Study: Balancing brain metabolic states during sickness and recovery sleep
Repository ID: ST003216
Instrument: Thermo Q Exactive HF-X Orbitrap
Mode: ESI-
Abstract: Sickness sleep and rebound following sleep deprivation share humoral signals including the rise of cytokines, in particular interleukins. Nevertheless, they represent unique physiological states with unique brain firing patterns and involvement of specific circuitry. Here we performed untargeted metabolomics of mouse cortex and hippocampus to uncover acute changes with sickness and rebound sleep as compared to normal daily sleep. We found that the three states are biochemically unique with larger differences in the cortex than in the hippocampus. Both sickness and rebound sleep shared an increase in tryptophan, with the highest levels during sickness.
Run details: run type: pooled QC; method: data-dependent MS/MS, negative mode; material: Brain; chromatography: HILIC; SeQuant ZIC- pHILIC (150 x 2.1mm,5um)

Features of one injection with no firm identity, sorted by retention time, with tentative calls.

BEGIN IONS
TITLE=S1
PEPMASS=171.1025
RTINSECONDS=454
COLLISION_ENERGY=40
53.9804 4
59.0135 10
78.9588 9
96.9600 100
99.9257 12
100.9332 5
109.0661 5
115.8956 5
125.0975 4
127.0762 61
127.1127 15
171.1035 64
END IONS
Ion formula probably C9H15O3-. The spectrum may be mixed.

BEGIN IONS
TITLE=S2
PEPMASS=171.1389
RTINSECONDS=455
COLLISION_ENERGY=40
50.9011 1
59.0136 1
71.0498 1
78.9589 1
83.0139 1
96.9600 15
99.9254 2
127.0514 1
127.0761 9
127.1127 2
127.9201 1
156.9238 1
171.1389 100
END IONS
Likely formula C10H20O2 ([M-H]-, ion C10H19O2-).

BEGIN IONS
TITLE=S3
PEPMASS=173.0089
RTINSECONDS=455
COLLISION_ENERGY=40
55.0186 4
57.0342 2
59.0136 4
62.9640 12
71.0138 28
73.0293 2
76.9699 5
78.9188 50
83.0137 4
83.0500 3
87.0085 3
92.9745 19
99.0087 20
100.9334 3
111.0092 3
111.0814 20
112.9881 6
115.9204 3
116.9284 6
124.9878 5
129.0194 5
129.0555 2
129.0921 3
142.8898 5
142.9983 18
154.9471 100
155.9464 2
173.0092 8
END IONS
Likely formula C6H6O6 ([M-H]-, ion C6H5O6-). Some main peaks are unassigned, so the spectrum may be mixed. The spectrum may be mixed.

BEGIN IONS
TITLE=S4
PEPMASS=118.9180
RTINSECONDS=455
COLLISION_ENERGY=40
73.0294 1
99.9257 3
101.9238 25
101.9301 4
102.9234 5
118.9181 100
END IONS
Reads as inorganic or metal-containing ion. The spectrum may be mixed.

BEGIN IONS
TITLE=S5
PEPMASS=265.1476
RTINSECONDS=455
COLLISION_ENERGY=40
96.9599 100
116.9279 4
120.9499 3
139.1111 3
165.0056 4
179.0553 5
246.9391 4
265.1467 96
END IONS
Tentative formulas, best first: C12H25O4S-, score 0.44. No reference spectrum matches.

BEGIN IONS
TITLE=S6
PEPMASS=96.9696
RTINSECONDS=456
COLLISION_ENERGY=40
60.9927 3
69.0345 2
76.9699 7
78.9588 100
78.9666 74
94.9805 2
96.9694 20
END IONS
Reads as inorganic or metal-containing ion.

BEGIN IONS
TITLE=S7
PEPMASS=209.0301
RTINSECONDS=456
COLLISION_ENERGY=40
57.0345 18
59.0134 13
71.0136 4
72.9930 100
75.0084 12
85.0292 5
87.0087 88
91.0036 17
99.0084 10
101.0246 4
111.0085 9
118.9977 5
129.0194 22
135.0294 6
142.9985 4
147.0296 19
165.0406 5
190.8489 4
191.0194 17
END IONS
[M-H]- of C6H10O8; best candidate, uncertain: Mucic acid, O=C(O)C(O)C(O)C(O)C(O)C(=O)O.
Chance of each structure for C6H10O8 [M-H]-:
- Mucic acid, O=C(O)C(O)C(O)C(O)C(O)C(=O)O, p=57%
- 2-hydroxy-2-(1,2,3-trihydroxypropyl)propanedioic acid, O=C(O)C(O)(C(=O)O)C(O)C(O)CO, p=5%
- something else, p=38%
Fragment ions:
- 57.0345: C3H5O-
- 59.0134: C2H3O2-
- 72.9930: C2HO3-
- 75.0084: C2H3O3-
- 85.0292: C4H5O2-
- 87.0087: C3H3O3-
- 91.0036: C2H3O4-
- 99.0084: C4H3O3-
- 111.0085: C5H3O3-
- 118.9977: C3H3O5-
- 129.0194: C5H5O4-
- 135.0294: C4H7O5-
- 142.9985: C5H3O5-
- 147.0296: C5H7O5-
- 165.0406: C5H9O6-
- 191.0194: C6H7O7-

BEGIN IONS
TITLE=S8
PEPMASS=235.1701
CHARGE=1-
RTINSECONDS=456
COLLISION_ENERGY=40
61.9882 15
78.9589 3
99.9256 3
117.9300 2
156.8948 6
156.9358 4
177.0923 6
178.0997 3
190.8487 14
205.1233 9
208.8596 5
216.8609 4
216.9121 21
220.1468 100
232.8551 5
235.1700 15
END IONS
Tentative formulas, best first: C15H23O2-, score 0.62. If C15H23O2-: fragment formulas: 205.1233 C13H17O2-, 177.0923 C11H13O2-. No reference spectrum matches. The spectrum may be mixed.

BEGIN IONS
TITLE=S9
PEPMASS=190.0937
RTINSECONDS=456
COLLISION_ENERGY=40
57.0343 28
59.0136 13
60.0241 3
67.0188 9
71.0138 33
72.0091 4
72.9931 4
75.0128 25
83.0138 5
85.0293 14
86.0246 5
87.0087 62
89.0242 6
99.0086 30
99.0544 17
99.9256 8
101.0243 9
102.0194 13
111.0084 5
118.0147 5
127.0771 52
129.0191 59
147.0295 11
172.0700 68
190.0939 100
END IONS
Formula: undetermined. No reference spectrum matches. The spectrum may be mixed.

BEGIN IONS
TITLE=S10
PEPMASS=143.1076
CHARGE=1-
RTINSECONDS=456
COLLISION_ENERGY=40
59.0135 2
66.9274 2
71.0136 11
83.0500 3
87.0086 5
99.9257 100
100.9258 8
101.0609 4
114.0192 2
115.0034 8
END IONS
Likely formula C8H16O2 ([M-H]-, ion C8H15O2-). Some main peaks are unassigned, so the spectrum may be mixed.

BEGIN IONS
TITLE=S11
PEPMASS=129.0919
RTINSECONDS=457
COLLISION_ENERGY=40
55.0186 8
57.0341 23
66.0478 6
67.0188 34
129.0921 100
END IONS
Likely formula C7H14O2 ([M-H]-, ion C7H13O2-). The spectrum may be mixed.
Fragment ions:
- 55.0186: C3H3O-
- 57.0341: C3H5O-
- 67.0188: C4H3O-
- 129.0921: C7H13O2- (precursor)

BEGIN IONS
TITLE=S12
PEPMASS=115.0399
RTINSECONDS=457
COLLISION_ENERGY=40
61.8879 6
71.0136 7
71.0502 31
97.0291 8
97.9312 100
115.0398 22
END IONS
Likely formula C5H8O3 ([M-H]-, ion C5H7O3-). The spectrum may be mixed.

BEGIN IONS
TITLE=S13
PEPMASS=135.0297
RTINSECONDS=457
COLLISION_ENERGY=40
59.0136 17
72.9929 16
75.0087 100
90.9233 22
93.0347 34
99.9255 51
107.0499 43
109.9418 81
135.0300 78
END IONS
Ion formula C4H7O5-; adduct and structure open. The spectrum may be mixed.

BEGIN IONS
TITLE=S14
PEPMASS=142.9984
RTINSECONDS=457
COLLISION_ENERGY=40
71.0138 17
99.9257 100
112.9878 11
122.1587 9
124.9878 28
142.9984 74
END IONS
Ion formula C5H3O5-; adduct and structure open. The spectrum may be mixed.

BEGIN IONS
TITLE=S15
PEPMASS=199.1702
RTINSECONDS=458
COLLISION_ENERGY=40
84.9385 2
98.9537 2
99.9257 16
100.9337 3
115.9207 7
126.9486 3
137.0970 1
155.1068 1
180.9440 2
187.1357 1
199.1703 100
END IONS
Ion formula C12H23O2-; adduct and structure open.

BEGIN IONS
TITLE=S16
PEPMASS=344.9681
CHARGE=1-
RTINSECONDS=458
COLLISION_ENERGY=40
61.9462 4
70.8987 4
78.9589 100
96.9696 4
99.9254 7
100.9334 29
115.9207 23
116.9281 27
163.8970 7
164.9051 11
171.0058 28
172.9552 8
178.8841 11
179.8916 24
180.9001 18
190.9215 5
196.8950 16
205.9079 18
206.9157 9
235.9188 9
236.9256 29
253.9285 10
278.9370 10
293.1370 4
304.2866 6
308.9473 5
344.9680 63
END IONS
Reads as inorganic or metal-containing ion.

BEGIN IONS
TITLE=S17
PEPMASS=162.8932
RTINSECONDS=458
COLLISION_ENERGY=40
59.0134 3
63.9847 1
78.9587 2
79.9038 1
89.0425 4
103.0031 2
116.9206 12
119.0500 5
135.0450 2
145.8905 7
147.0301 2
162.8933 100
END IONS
Formula: undetermined. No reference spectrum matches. The spectrum may be mixed.

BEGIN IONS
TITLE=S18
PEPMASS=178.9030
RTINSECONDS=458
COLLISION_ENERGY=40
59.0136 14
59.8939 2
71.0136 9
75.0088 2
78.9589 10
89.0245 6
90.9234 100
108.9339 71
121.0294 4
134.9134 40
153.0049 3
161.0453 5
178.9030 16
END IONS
Reads as inorganic or metal-containing ion.

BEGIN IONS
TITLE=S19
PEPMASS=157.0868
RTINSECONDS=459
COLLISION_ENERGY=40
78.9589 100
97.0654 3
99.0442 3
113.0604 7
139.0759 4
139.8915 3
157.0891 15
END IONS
Reads as inorganic or metal-containing ion. The spectrum may be mixed.
